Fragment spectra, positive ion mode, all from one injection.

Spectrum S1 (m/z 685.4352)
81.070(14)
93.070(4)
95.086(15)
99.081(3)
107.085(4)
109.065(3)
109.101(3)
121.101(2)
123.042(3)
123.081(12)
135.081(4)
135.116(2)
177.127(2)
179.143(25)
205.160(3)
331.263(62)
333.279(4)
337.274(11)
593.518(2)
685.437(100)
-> The ion is C42H63NaO4P+. This ion alone may not settle the call. Observed at 880 s.

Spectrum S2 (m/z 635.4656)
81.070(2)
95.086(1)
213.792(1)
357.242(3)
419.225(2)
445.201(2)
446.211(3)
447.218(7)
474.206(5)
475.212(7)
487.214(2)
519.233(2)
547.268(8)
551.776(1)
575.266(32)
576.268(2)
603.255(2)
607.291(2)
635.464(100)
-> The ion is C39H64NaO5+. This ion alone may not settle the call. Observed at 882 s.

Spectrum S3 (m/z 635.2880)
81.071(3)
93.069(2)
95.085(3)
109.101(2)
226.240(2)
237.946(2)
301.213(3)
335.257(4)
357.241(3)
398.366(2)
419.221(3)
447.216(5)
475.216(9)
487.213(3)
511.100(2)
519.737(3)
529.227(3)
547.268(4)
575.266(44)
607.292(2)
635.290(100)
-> Mass differences fit C2H4O2 to 575.266. Tentative composition C37H39N4O6+. A better scan would help confirm this. (p = 0.69). Observed at 883 s.
Chance of each structure for C37H38N4O6 [M+H]+: C=Cc1c(C)c2cc3[nH]c(cc4nc(c(CC(=O)OC)c5nc(cc1[nH]2)C(C)=C5C(=O)OC)C(CCC(=O)OC)=C4C)c(C)c3C=C: 0.26; none of these: 0.74

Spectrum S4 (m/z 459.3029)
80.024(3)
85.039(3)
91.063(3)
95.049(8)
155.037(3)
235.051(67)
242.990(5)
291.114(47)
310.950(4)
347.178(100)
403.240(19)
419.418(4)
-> Mass differences fit C4H8 to 403.240. C28H44O3P+; most likely C28H43O3P as [M+H]+. No structure assigned. Likely class: Benzene and substituted derivatives. (p = 0.88). Observed at 892 s.
Chance of each structure for C28H43O3P [M+H]+: bis(2,4-ditert-butylphenyl) hydrogen phosphite, CC(C)(C)c1ccc(OP(O)Oc2ccc(C(C)(C)C)cc2C(C)(C)C)c(C(C)(C)C)c1: 0.49; bis(3,5-ditert-butylphenyl) hydrogen phosphite, CC(C)(C)c1cc(OP(O)Oc2cc(C(C)(C)C)cc(C(C)(C)C)c2)cc(C(C)(C)C)c1: 0.03; bis(3,4-ditert-butylphenyl) hydrogen phosphite, CC(C)(C)c1ccc(OP(O)Oc2ccc(C(C)(C)C)c(C(C)(C)C)c2)cc1C(C)(C)C: 0.03; none of these: 0.45

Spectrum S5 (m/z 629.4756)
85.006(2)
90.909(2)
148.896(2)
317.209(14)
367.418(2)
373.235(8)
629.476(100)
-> Tentative composition C37H66NaO6+. Observed at 899 s.

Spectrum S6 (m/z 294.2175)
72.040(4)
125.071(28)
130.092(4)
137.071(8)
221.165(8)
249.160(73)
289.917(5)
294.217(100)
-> Mass differences fit C2H7N to 249.160. Tentative formulas, best first: C16H28N3O2+, score 0.83. Assuming C16H28N3O2+: fragments: 249.160 C14H21N2O2+, 221.165 C13H21N2O+, 137.071 C7H9N2O+, 125.071 C6H9N2O+. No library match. Observed at 901 s.

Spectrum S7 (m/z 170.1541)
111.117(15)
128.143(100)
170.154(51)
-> Mass differences fit C2H2O to 128.143. C10H20NO+; most likely C10H19NO as [M+H]+. No structure assigned. (p = 0.89). Observed at 901 s.

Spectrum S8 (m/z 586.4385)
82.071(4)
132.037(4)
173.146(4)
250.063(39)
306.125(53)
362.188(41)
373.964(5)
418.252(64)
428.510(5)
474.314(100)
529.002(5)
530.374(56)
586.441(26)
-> C36H61NO3P+; most likely C36H60NO3P as [M+H]+. No structure assigned. Likely class: Benzene and substituted derivatives. (p = 0.80). Observed at 908 s.
Chance of each structure for C36H60NO3P [M+H]+: CCCCN(CCCC)P(=O)(Oc1ccc(C(C)(C)C)cc1C(C)(C)C)Oc1ccc(C(C)(C)C)cc1C(C)(C)C (in silico): 0.11; CC(C)(C)c1cc(C(C)(C)C)c(OP(N)(=O)Oc2c(C(C)(C)C)cc(C(C)(C)C)cc2C(C)(C)C)c(C(C)(C)C)c1 (in silico): 0.03; none of these: 0.86

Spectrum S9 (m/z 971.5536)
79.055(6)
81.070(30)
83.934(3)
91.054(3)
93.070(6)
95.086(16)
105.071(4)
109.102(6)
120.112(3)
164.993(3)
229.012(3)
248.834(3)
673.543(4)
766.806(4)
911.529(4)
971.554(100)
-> Fragments with one fitting formula: 109.102 C8H13+, 105.071 C8H9+, 95.086 C7H11+, 93.070 C7H9+, 91.054 C7H7+, 81.070 C6H9+, 79.055 C6H7+. Formula: undetermined. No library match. Observed at 915 s.

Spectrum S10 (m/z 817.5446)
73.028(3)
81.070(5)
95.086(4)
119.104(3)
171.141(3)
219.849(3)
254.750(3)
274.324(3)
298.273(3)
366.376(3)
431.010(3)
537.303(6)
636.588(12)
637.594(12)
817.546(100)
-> Fragments with one fitting formula: 95.086 C7H11+, 81.070 C6H9+, 73.028 C3H5O2+. Formula: undetermined. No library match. Observed at 916 s.

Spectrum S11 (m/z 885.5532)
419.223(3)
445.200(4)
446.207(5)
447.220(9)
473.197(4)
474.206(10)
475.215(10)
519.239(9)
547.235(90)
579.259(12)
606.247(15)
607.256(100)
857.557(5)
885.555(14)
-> Peaks explained: 607.256 C35H35N4O6+, 579.259 C34H35N4O5+, 547.235 C33H31N4O4+, 474.206 C32H28NO3+. Tentatively Pheophytin-b, C=Cc1c(C)c2cc3nc(c4c5[nH]c(cc6nc(cc1[nH]2)C(C=O)=C6CC)c(C)c5C(=O)C4C(=O)OC)C(CCC(=O)OCC=C(C)CCCC(C)CCCC(C)CCCC(C)C)C3C or a related isomer (C55H72N4O6, [M+H]+). Likely class: Tetrapyrroles and derivatives. (p = 0.65). Observed at 922 s.
Chance of each structure for C55H72N4O6 [M+H]+: Pheophytin-b, C=Cc1c(C)c2cc3nc(c4c5[nH]c(cc6nc(cc1[nH]2)C(C=O)=C6CC)c(C)c5C(=O)C4C(=O)OC)C(CCC(=O)OCC=C(C)CCCC(C)CCCC(C)CCCC(C)C)C3C: 0.65; none of these: 0.35

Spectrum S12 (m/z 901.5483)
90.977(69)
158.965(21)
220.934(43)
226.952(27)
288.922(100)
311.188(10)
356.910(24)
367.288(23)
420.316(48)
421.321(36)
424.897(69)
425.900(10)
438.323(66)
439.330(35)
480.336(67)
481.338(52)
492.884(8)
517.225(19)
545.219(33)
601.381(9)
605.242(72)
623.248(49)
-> Tentative composition C55H73N4O7+. (p = 0.58). Observed at 929 s.
Chance of each structure for C55H72N4O7 [M+H]+: C=Cc1c(C)c2cc3nc(c4c5[nH]c(cc6nc(cc1[nH]2)C(C=O)=C6CC)c(C)c5C(=O)C4(O)C(=O)OC)C(CCC(=O)OCC=C(C)CCCC(C)CCCC(C)CCCC(C)C)C3C: 0.14; C=CC1=C(C)C2=NC1=CC1=NC(=C(CC)C1=CO)C=c1[nH]c3c(c1C)C(=O)C(O)(C(=O)OC)C=3C1=NC(=C2)C(C)C1CCC(=O)OCC=C(C)CCCC(C)CCCC(C)CCCC(C)C: 0.06; none of these: 0.80

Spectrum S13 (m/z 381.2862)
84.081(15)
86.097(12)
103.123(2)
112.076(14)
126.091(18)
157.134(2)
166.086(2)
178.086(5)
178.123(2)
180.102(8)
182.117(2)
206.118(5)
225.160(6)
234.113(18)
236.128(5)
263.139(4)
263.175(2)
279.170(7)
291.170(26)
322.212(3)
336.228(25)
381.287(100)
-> Mass differences fit C2H7N to 336.228, C3H9N to 322.212. Fragments with one fitting formula: 157.134 C8H17N2O+, 126.091 C7H12NO+, 103.123 C5H15N2+, 86.097 C5H12N+, 84.081 C5H10N+. Possible markers: 86.097 (leucine or isoleucine immonium), 84.081 (lysine or pipecolate immonium). Tentative formulas, best first: C20H37N4O3+, score 0.15. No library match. Observed at 929 s.

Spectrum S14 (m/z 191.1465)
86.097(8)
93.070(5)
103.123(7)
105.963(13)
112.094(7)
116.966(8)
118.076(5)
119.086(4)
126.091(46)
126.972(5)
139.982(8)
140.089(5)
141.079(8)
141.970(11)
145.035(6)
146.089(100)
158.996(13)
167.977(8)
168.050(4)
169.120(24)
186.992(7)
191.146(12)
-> Mass differences fit C2H7N to 146.089. Formula: undetermined. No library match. Observed at 930 s.

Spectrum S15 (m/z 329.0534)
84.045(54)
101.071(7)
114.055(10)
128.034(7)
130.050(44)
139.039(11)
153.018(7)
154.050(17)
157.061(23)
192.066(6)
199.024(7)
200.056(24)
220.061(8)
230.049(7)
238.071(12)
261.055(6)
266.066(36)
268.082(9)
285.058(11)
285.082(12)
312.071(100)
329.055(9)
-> Fragments with one fitting formula: 157.061 C6H9N2O3+, 154.050 C7H8NO3+, 139.039 C7H7O3+, 130.050 C5H8NO3+, 128.034 C5H6NO3+, 114.055 C5H8NO2+, 101.071 C4H9N2O+, 84.045 C4H6NO+. Possible markers: 84.045 (glutamate or glutamine fragment). Formula: undetermined. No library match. Observed at 934 s.

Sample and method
Sample origin: Solanum lycopersicum
Mass spectrometer: Q Exactive
Extract: methanol-water (1:1)
Method: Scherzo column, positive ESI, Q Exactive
Material: Mesocarp
Title: Tomato Endophyte Positive Mode
